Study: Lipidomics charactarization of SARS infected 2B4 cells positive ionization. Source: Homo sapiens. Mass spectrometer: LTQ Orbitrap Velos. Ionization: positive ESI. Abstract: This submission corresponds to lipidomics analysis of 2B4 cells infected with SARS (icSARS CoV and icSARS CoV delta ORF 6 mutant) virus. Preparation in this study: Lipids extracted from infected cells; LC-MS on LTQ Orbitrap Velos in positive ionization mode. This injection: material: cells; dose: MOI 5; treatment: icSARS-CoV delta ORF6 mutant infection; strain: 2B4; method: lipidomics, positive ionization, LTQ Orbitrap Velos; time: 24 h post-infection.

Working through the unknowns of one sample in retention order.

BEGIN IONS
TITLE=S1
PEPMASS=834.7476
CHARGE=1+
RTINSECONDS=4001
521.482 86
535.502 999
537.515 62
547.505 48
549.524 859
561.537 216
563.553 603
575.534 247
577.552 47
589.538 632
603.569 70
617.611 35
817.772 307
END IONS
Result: Ion formula probably C52H100NO6+.

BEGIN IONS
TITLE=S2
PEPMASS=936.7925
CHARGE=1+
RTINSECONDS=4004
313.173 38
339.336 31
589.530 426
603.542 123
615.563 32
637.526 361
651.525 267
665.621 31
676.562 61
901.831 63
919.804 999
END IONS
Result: Composition C60H106NO6+; not identified further. This scan alone may not settle the call.

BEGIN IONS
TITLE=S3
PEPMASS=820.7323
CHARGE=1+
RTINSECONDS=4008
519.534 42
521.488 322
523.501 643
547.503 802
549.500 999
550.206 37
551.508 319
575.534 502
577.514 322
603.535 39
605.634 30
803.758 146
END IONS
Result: Ion formula probably C51H98NO6+.

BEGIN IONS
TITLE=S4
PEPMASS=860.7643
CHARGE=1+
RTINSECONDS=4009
547.500 50
561.526 999
563.453 87
573.489 30
575.507 818
576.209 31
589.550 952 C39H73O3+
601.546 58
603.559 200
825.791 33
843.782 413
END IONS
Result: Ion formula probably C54H102NO6+. This scan alone may not settle the call.

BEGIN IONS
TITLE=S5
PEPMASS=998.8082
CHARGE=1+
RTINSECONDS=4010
341.294 70
651.571 217
653.585 999 C47H75N+•
655.595 54
697.577 187
981.836 455
998.813 37 C65H108NO6+ precursor
END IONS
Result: Ion formula probably C65H108NO6+.

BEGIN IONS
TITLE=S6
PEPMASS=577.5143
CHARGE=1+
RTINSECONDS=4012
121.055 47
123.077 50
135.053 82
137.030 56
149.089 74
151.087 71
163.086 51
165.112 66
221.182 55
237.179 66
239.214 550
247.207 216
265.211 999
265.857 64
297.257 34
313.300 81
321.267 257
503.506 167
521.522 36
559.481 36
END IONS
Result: Ion formula probably C37H69O4+. This scan alone may not settle the call.

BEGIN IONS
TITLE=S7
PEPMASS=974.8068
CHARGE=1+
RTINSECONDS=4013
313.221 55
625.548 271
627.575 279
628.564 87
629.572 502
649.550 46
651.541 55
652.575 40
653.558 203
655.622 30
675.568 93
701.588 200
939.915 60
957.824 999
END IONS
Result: Ion formula probably C63H108NO6+. This scan alone may not settle the call.

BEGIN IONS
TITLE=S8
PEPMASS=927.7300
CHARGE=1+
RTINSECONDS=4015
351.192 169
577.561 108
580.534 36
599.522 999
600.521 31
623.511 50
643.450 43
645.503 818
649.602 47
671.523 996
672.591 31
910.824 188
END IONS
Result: Composition C59H100NaO6+; not identified further. This scan alone may not settle the call.
